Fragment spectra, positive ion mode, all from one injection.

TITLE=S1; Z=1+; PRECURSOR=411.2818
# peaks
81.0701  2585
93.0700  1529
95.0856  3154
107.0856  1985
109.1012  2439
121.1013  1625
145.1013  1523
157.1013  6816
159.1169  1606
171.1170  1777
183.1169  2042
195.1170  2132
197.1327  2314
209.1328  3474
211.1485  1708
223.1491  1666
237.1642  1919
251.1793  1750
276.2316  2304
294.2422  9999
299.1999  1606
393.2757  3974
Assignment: Fragments with one fitting formula: 171.1170 C13H15+, 159.1169 C12H15+, 157.1013 C12H13+, 145.1013 C11H13+, 109.1012 C8H13+, 107.0856 C8H11+, 95.0856 C7H11+, 93.0700 C7H9+, 81.0701 C6H9+. It comes off at 247 s.

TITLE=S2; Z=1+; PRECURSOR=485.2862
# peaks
81.0700  295 "C6H9+"
93.0698  174 "C7H9+"
95.0855  278 "C7H11+"
107.0856  293 "C8H11+"
109.1014  343 "C8H13+"
119.0857  197 "C9H11+"
121.1013  246
133.1016  150 "C10H13+"
135.1169  162 "C10H15+"
145.1011  247 "C11H13+"
147.1170  180 "C11H15+"
157.1012  149 "C12H13+"
159.1166  230 "C12H15+"
335.1890  145
395.2941  299
413.3055  578
414.3075  274
431.3156  532
432.3174  212
467.2759  2284 "C27H40NaO5+ (H2O lost)"
468.2801  712
485.2864  9999 "precursor"
Assignment: C27H42NaO6+; most likely C27H42O6 as [M+Na]+. No structure assigned. A better scan would help confirm this. It comes off at 247 s.

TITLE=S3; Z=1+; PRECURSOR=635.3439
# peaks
140.0681  757 "C5H11NNaO2+"
148.0733  3069 "C7H11NNaO+"
180.1017  790 "C10H14NO2+"
190.0838  1005 "C9H13NNaO2+"
202.0838  9999 "C10H13NNaO2+"
203.0872  958
281.1635  563
313.1520  1559
315.1673  6869
316.1714  912
325.1518  633
327.1676  3723
328.1701  630
331.1620  531
480.2450  983 "C25H35N3NaO5+ (C8H13NO2 lost)"
481.2480  388
492.2465  492
617.3291  893 "C33H46N4NaO6+ (H2O lost)"
618.3359  322
Assignment: Ion formula probably C33H48N4NaO7+. It comes off at 244 s.

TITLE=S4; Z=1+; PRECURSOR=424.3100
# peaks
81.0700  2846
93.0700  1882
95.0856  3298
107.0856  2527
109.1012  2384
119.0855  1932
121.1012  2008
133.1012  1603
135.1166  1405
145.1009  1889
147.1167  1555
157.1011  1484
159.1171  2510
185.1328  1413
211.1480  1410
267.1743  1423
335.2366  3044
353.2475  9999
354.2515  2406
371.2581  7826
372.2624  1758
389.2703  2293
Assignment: Fragments with one fitting formula: 159.1171 C12H15+, 157.1011 C12H13+, 147.1167 C11H15+, 145.1009 C11H13+, 135.1166 C10H15+, 133.1012 C10H13+, 119.0855 C9H11+, 109.1012 C8H13+, 107.0856 C8H11+, 95.0856 C7H11+, 93.0700 C7H9+, 81.0700 C6H9+. It comes off at 242 s.

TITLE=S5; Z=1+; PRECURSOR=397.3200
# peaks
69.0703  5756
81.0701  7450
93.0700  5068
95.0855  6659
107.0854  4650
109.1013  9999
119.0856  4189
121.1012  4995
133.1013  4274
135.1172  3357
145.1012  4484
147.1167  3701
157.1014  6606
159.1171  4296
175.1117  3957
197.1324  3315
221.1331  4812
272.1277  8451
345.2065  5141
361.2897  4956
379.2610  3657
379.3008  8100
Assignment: Fragments with one fitting formula: 159.1171 C12H15+, 157.1014 C12H13+, 147.1167 C11H15+, 145.1012 C11H13+, 135.1172 C10H15+, 133.1013 C10H13+, 119.0856 C9H11+, 109.1013 C8H13+, 107.0854 C8H11+, 95.0855 C7H11+, 93.0700 C7H9+, 81.0701 C6H9+, 69.0703 C5H9+. It comes off at 246 s.

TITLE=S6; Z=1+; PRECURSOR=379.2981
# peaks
67.0546  5307 "C5H7+"
69.0703  1931 "C5H9+"
81.0701  9999 "C6H9+"
83.0856  1477 "C6H11+"
93.0701  1614 "C7H9+"
95.0856  9491 "C7H11+"
107.0857  1744 "C8H11+"
109.1013  4848 "C8H13+"
121.1010  1628
123.1169  3610 "C9H15+"
137.1324  1944 "C10H17+"
145.1012  1942 "C11H13+"
157.1017  1677 "C12H13+"
159.1170  2120 "C12H15+"
173.1324  1810 "C13H17+"
179.0704  2927
209.1324  1470 "C16H17+ (C11H22O lost)"
221.1329  2386 "C17H17+ (C10H22O lost)"
249.1642  1710 "C19H21+ (C8H18O lost)"
279.2324  4885
361.2893  3977 "C27H37+ (H2O lost)"
379.3004  3979 "precursor"
Assignment: Ion formula probably C27H39O+. Another ion of the same compound would help confirm this. It comes off at 246 s.

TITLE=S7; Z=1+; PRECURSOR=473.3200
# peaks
69.0703  2590 "C5H9+"
81.0700  4357 "C6H9+"
85.0649  2549 "C5H9O+"
93.0700  3598 "C7H9+"
95.0856  5371 "C7H11+"
107.0855  4697 "C8H11+"
109.1012  5190 "C8H13+"
119.0855  3425 "C9H11+"
121.1012  4914
123.1170  2793 "C9H15+"
133.1012  3452 "C10H13+"
135.1166  2654 "C10H15+"
145.1010  2802 "C11H13+"
147.1169  3867 "C11H15+"
149.0963  3008 "C10H13O+"
159.1170  3349 "C12H15+"
173.1326  2705 "C13H17+"
431.2769  7031 "C24H40NaO5+ (C3H6 lost)"
432.2802  2868
437.3061  2483
455.3173  2844
473.3256  9999 "precursor"
Assignment: C27H46NaO5+; most likely C27H46O5 as [M+Na]+. No structure assigned. It comes off at 243 s.
Structure candidates for C27H46O5 [M+Na]+, most likely first: CC(C)OC(=O)CCC(C)C1CCC2C3C(O)C(O)C4CC(O)CCC4(C)C3CCC12C: 14%; CCCOC(=O)CCC(C)C1CCC2C3C(O)CC4CC(O)CCC4(C)C3CC(O)C12C: 3%; other: 83%

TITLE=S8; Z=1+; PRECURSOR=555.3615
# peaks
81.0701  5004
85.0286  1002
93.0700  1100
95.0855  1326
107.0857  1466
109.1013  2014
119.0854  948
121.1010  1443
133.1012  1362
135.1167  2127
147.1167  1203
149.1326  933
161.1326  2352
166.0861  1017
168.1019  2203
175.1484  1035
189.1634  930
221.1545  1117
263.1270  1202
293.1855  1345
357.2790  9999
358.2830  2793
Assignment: Fragments with one fitting formula: 161.1326 C12H17+, 149.1326 C11H17+, 147.1167 C11H15+, 135.1167 C10H15+, 133.1012 C10H13+, 119.0854 C9H11+, 109.1013 C8H13+, 107.0857 C8H11+, 95.0855 C7H11+, 93.0700 C7H9+, 85.0286 C4H5O2+, 81.0701 C6H9+. Candidate ion formulas, none certain: C29H51N2O8+ 0.09. It comes off at 242 s.

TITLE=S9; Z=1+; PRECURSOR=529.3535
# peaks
69.0703  572 "C5H9+"
81.0701  799 "C6H9+"
83.0858  685 "C6H11+"
93.0699  507 "C7H9+"
95.0856  934 "C7H11+"
107.0857  521 "C8H11+"
109.1014  727 "C8H13+"
121.1010  745
123.1165  415 "C9H15+"
126.0915  641
133.1014  597 "C10H13+"
135.1169  478 "C10H15+"
149.0964  462 "C10H13O+"
159.1167  600 "C12H15+"
180.1019  1261
191.1044  562 "C10H16NaO2+"
342.2179  450 "C20H31NaO3+•"
343.2218  1326
361.2332  868 "C20H34NaO4+ (C10H16O2 lost)"
389.2270  454
457.3273  432 "C27H46NaO4+ (C3H4O2 lost)"
529.3538  9999 "precursor"
Assignment: C30H50NaO6+; most likely C30H50O6 as [M+Na]+. No structure assigned. It comes off at 242 s.

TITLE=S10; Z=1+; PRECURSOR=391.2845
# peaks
81.0700  1434 "C6H9+"
95.0855  1149 "C7H11+"
105.0699  1560 "C8H9+"
107.0855  1346 "C8H11+"
119.0855  889 "C9H11+"
121.1011  1069
133.1012  1561 "C10H13+"
135.1167  877 "C10H15+"
145.1011  1526 "C11H13+"
147.1168  1721 "C11H15+"
149.0233  1478 "C8H5O3+"
159.1169  3603 "C12H15+"
161.1325  1421 "C12H17+"
173.1325  1229 "C13H17+"
199.1480  1174 "C15H19+ (C9H20O4 lost)"
213.1639  1283 "C16H21+ (C8H18O4 lost)"
319.2419  972 "C24H31+ (H8O4 lost)"
337.2520  2468 "C24H33O+ (3 H2O lost)"
355.2632  9999 "C24H35O2+ (2 H2O lost)"
356.2664  3071
373.2734  3227 "C24H37O3+ (H2O lost)"
374.2768  821
Assignment: [M+H-H2O]+ of C24H40O5; probably cholic acid, CC(CCC(=O)O)C1CCC2C3C(O)CC4CC(O)CCC4(C)C3CC(O)C12C or a near isomer. Likely class: Steroids and steroid derivatives. It comes off at 244 s.
Structure candidates, most likely first: cholic acid, CC(CCC(=O)O)C1CCC2C3C(O)CC4CC(O)CCC4(C)C3CC(O)C12C as [M+H-H2O]+: 35%; CC(CCC(=O)O)C1CCC2C3CCC4CC(O)CCC4(C)C34OC4CC12C as [M+H]+: 4%; 3beta-Hydroxy-11-oxo-5beta-cholan-24-oic Acid, CC(CCC(=O)O)C1CCC2C3CCC4CC(O)CCC4(C)C3C(=O)CC12C as [M+H]+: 4%; CC(CCC(=O)O)C1CCC2C3C(O)CC4CC(O)CCC4(C)C3C(O)CC12C as [M+H-H2O]+: 4%; 3alpha,12alpha,15alpha-Trihydroxy-5beta-cholan-24-oic Acid, CC(CCC(=O)O)C1CC(O)C2C3CCC4CC(O)CCC4(C)C3CC(O)C12C as [M+H-H2O]+: 4%; other: 49%

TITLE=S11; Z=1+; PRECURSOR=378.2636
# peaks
67.0546  694 "C5H7+"
69.0703  564 "C5H9+"
81.0701  1461 "C6H9+"
93.0700  640 "C7H9+"
95.0855  1389 "C7H11+"
107.0855  598 "C8H11+"
109.1013  986 "C8H13+"
121.1012  702
133.1013  617 "C10H13+"
145.1012  644 "C11H13+"
175.1117  870 "C12H15O+"
195.1171  1105 "C15H15+ (C7H21NO4 lost)"
251.1793  4123 "C19H23+ (C3H13NO4 lost)"
252.1828  1065
269.1898  9999 "C19H25O+ (C3H11NO3 lost)"
270.1932  2507
279.2329  870 "C18H31O2+ (C4H5NO2 lost)"
297.1842  1286 "C20H25O2+ (C2H11NO2 lost)"
315.1953  8295 "C20H27O3+ (C2H9NO lost)"
316.1988  2159
359.2214  571
360.2587  617
Assignment: C22H36NO4+; most likely C22H32O4 as [M+NH4]+. No structure assigned. It comes off at 240 s.

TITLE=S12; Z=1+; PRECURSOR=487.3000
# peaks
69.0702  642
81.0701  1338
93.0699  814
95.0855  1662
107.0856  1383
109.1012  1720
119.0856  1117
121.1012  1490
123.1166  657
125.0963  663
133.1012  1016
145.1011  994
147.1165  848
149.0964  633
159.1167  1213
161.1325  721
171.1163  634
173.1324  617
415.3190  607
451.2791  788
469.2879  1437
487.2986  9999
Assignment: Mass differences fit H2O to 469.2879, 2 H2O to 451.2791. Fragments with one fitting formula: 173.1324 C13H17+, 161.1325 C12H17+, 159.1167 C12H15+, 147.1165 C11H15+, 145.1011 C11H13+, 133.1012 C10H13+, 123.1166 C9H15+, 119.0856 C9H11+, 109.1012 C8H13+, 107.0856 C8H11+, 95.0855 C7H11+, 93.0699 C7H9+, 81.0701 C6H9+, 69.0702 C5H9+. Candidate ion formulas, none certain: C24H43N2O8+ 0.46; C28H43N2O3S+ 0.09. It comes off at 241 s.

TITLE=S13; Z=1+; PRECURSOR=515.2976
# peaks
55.0547  470 "C4H7+"
81.0701  669 "C6H9+"
83.0855  546 "C6H11+"
95.0857  740 "C7H11+"
105.0697  402 "C8H9+"
107.0493  1238 "C7H7O+"
107.0852  529 "C8H11+"
109.1012  615 "C8H13+"
119.0853  539 "C9H11+"
121.1009  464
126.0913  831
135.1161  476 "C10H15+"
147.1162  421 "C11H15+"
149.0962  620 "C10H13O+"
159.1164  412 "C12H15+"
168.1018  404
229.0965  920
355.1869  403 "C20H28NaO4+ (C8H16O3 lost)"
443.3129  437
497.2871  2174 "C28H42NaO6+ (H2O lost)"
498.2920  771
515.2957  9999 "precursor"
Assignment: C28H44NaO7+; most likely C28H44O7 as [M+Na]+. No structure assigned. A better scan would help confirm this. It comes off at 244 s.

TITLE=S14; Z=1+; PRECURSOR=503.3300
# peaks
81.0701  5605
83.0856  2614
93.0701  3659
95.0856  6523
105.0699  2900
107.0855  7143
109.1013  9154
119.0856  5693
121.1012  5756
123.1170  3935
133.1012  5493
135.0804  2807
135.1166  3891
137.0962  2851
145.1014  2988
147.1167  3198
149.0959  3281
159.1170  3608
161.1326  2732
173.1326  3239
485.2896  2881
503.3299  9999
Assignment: Fragments with one fitting formula: 173.1326 C13H17+, 161.1326 C12H17+, 159.1170 C12H15+, 147.1167 C11H15+, 145.1014 C11H13+, 135.1166 C10H15+, 133.1012 C10H13+, 123.1170 C9H15+, 119.0856 C9H11+, 109.1013 C8H13+, 107.0855 C8H11+, 105.0699 C8H9+, 95.0856 C7H11+, 93.0701 C7H9+, 83.0856 C6H11+, 81.0701 C6H9+. Candidate ion formulas, none certain: C29H47N2O3S+ 0.15; C30H48O4P+ 0.08. It comes off at 246 s.

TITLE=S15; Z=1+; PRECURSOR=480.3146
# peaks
75.0266  5580 "C3H7S+"
81.0701  3037 "C6H9+"
93.0699  1941 "C7H9+"
95.0855  4409 "C7H11+"
107.0855  3227 "C8H11+"
109.1012  3974 "C8H13+"
119.0857  2531 "C9H11+"
121.1011  2350
133.1013  2047 "C10H13+"
135.1168  2005 "C10H15+"
145.1010  2656 "C11H13+"
147.1168  2807 "C11H15+"
149.0962  2590 "C10H13O+"
159.1170  1920 "C12H15+"
307.2409  2114
317.1789  4445 "C16H29O4S+ (C11H17N lost)"
335.1892  9999 "C19H29NO2S+•"
335.2358  2156 "C24H31O+ (C3H15NO3S lost)"
353.2004  2790 "C19H31NO3S+•"
427.2796  2273
445.2919  2298
480.3150  4035 "precursor"
Assignment: C27H46NO4S+; most likely C27H45NO4S as [M+H]+. No structure assigned. Likely class: Steroids and steroid derivatives. A better scan would help confirm this. It comes off at 246 s.
Structure candidates for C27H45NO4S [M+H]+, most likely first: CSCCNC(=O)CCC(C)C1CCC2C3C(O)CC4CC(O)CCC4(C)C3CC(=O)C12C (in silico): 18%; other: 82%

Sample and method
Organism: Rattus norvegicus
Instrument: Q Exactive
Material: feces
Data set: ONR RatStudy
Keywords: Sleep Deprivation
Repository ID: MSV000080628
